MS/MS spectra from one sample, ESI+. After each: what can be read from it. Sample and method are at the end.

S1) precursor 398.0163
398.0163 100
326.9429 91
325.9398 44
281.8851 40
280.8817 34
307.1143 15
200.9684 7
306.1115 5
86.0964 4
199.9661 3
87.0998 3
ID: Reads as inorganic or metal-containing ion. Confidence 0.80.

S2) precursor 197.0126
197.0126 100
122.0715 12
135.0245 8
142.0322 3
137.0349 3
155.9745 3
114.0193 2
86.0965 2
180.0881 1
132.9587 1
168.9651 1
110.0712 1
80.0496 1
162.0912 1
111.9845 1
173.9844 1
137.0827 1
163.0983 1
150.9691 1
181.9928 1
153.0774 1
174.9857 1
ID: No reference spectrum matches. No formula scored well. By mass alone: 80.0496 C5H6N+.

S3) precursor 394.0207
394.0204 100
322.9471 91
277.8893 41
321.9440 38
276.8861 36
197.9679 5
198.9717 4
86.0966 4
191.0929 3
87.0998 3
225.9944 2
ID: Reads as inorganic or metal-containing ion. Confidence 0.80.

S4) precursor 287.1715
148.0872 100 C8H10N3+
223.1192 83 C10H15N4O2+ (loss of C2H8O2)
122.0716 30 C6H8N3+
136.0873 18 C7H10N3+
255.1454 10 C11H19N4O3+ (loss of CH4O)
191.0930 6 C9H11N4O+ (loss of C3H12O3)
181.0972 4 C9H13N2O2+
169.0969 4
107.0603 2
287.1708 2 C12H23N4O4+ (precursor)
ID: Best ion formula, uncertain: C12H23N4O4+. Confidence 0.86.

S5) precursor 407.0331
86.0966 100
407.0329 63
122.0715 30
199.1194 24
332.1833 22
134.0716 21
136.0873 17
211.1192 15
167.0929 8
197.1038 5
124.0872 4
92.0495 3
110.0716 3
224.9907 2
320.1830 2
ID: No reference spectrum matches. Tentative formulas, best first: C12H15N4O8S2+ (88% of fragment height). The first would be C12H14N4O8S2 as [M+H]+. If C12H15N4O8S2+: peaks explained: 211.1192 C9H15N4O2+, 197.1038 C8H13N4O2+, 167.0929 C7H11N4O+, 136.0873 C7H10N3+, 134.0716 C7H8N3+, 124.0872 C6H10N3+, 122.0715 C6H8N3+.

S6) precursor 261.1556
122.0715 100 C6H8N3+
197.1038 68 C8H13N4O2+ (loss of C2H8O2)
110.0715 15 C5H8N3+
229.1298 15 C9H17N4O3+ (loss of CH4O)
86.0966 6 C5H12N+
137.0826 5 C6H9N4+
132.1023 5 C6H14NO2+
80.0497 4
155.0818 4
84.0447 2
ID: Likely formula C10H20N4O4 ([M+H]+, ion C10H21N4O4+). Confidence 0.76.

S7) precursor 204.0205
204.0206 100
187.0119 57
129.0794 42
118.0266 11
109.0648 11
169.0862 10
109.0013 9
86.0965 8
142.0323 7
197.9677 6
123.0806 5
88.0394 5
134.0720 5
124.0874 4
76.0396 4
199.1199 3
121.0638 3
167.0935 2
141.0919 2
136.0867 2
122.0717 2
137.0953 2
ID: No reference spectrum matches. No formula scored well.

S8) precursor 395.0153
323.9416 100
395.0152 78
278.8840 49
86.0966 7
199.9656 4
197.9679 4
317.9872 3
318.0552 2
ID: Reads as inorganic or metal-containing ion. Confidence 0.80.

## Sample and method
MS platform: Q Exactive
Preparation in this study: Sponge extracts analyzed on a Q Exactive in positive ESI mode, with or without post-column metal infusion.
Method: positive mode, no metal infusion
Material: sponge extract
Title: 06102022 QE pos-mode
MassIVE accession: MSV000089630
